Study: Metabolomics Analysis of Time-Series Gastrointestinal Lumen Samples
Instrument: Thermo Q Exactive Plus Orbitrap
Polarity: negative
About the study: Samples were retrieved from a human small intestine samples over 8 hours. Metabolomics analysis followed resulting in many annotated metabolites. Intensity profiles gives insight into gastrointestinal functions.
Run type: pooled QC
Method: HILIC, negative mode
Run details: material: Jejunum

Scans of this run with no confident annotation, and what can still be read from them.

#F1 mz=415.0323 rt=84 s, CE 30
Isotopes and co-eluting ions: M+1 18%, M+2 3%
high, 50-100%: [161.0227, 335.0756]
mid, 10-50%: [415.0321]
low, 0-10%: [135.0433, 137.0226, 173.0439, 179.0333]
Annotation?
Ion formula probably C16H15O11S-.
Peaks:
415.0321: C16H15O11S- (precursor)
335.0756: C16H15O8-
179.0333: C9H7O4-
161.0227: C9H5O3-
137.0226: C7H5O3-
135.0433: C8H7O2-
Possible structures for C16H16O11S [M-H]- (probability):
O=C(C=Cc1ccc(O)c(O)c1)OC1CC(C(=O)O)=CC(O)C1OS(=O)(=O)O (0.27)
none of these (0.73)

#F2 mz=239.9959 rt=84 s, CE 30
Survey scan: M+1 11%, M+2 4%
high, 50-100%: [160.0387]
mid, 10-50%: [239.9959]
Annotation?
Likely formula C9H7NO5S ([M-H]-, ion C9H6NO5S-). This scan alone may not settle the call.
Peaks:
239.9959: C9H6NO5S- (precursor)
160.0387: C9H6NO2-

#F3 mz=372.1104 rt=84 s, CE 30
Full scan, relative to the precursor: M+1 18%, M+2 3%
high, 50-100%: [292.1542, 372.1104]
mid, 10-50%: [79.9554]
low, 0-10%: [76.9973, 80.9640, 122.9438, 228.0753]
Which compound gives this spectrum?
Likely formula C16H23NO7S ([M-H]-, ion C16H22NO7S-).
Peaks:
372.1104: C16H22NO7S- (precursor)
292.1542: C16H22NO4-

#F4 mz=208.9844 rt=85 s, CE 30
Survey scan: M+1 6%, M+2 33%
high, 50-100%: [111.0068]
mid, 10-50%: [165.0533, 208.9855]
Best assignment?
Ion formula probably C6H6ClO6-. This ion alone may not settle the call.
Peaks:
208.9855: C6H6ClO6- (precursor)
111.0068: C5H3O3-

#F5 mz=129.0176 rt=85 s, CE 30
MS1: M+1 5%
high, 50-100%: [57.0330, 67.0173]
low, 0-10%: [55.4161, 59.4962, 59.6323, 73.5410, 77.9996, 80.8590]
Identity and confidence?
Likely formula C5H6O4 ([M-H]-, ion C5H5O4-). This scan alone may not settle the call.
Peaks:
67.0173: C4H3O-
57.0330: C3H5O-

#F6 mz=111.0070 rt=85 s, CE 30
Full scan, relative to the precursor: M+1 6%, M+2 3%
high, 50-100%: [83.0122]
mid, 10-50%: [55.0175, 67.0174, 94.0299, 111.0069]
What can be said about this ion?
Likely formula C5H4O3 ([M-H]-, ion C5H3O3-).
Peaks:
111.0069: C5H3O3- (precursor)
83.0122: C4H3O2-
67.0174: C4H3O-
55.0175: C3H3O-
Possible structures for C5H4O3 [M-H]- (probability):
3-hydroxy-2H-pyran-2-one, O=c1occcc1O (0.12)
3-Hydroxy-4H-pyran-4-one, O=c1ccocc1O (0.07)
4-hydroxyfuran-3-carbaldehyde, O=Cc1cocc1O (0.06)
5-hydroxyfuran-2-carbaldehyde, O=Cc1ccc(O)o1 (0.04)
5-oxo-2H-furan-3-carbaldehyde, O=CC1=CC(=O)OC1 (0.03)
none of these (0.68)

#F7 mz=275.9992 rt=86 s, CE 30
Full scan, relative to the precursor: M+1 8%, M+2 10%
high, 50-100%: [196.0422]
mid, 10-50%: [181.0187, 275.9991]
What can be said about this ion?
Likely formula C9H11NO5S2 ([M-H]-, ion C9H10NO5S2-).
Peaks:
275.9991: C9H10NO5S2- (precursor)
196.0422: C9H10NO2S-

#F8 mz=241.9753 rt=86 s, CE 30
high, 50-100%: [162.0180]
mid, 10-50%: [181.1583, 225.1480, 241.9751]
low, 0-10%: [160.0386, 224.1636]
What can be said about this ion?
Ion formula probably C8H4NO6S-. The spectrum may be mixed.
Possible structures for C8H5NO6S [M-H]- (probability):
(2,3-dioxo-1H-indol-5-yl) hydrogen sulfate, O=C1Nc2ccc(OS(=O)(=O)O)cc2C1=O (0.16)
(1,3-dioxoisoindol-2-yl) hydrogen sulfate, O=C1c2ccccc2C(=O)N1OS(=O)(=O)O (0.06)
O=C1NC(=O)c2cc(OS(=O)(=O)O)ccc21 (in silico) (0.03)
none of these (0.75)

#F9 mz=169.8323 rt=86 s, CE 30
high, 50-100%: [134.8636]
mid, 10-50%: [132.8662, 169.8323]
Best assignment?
Likely inorganic or metal-containing ion. This scan alone may not settle the call.

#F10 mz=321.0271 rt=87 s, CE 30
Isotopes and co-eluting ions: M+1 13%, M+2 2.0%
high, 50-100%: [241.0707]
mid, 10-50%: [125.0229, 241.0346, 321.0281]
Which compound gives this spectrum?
Likely formula C9H10O7S ([M+CH3COO]-, ion C11H13O9S-). This ion alone may not settle the call.
Peaks:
321.0281: C11H13O9S- (precursor)
241.0707: C11H13O6-
125.0229: C6H5O3-

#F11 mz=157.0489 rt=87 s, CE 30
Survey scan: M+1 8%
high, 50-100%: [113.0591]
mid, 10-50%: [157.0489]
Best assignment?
Likely formula C7H10O4 ([M-H]-, ion C7H9O4-). This scan alone may not settle the call.
Peaks:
157.0489: C7H9O4- (precursor)
113.0591: C6H9O2-

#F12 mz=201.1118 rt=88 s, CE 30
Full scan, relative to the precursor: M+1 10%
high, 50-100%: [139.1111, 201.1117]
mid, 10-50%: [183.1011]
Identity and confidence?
Likely Sebacic acid, O=C(O)CCCCCCCCC(=O)O (C10H18O4, [M-H]-).
Peaks:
201.1117: C10H17O4- (precursor)
183.1011: C10H15O3-
139.1111: C9H15O-
Possible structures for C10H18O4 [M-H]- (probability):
Sebacic acid, O=C(O)CCCCCCCCC(=O)O (0.81)
none of these (0.19)

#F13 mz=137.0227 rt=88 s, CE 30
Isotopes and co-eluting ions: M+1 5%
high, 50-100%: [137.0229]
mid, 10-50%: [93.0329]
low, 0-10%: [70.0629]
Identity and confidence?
Likely formula C7H6O3 ([M-H]-, ion C7H5O3-).
Peaks:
137.0229: C7H5O3- (precursor)
93.0329: C6H5O-

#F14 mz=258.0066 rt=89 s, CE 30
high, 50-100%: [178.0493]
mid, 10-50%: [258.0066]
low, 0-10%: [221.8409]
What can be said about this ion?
Losses from the precursor: SO3 to 178.0493. No formula scored well. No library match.

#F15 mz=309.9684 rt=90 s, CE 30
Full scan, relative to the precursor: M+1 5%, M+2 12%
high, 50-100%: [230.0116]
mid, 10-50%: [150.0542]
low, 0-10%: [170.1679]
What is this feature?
Likely formula C8H9NO8S2 ([M-H]-, ion C8H8NO8S2-). This scan alone may not settle the call.
Peaks:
230.0116: C8H8NO5S-
150.0542: C8H8NO2-
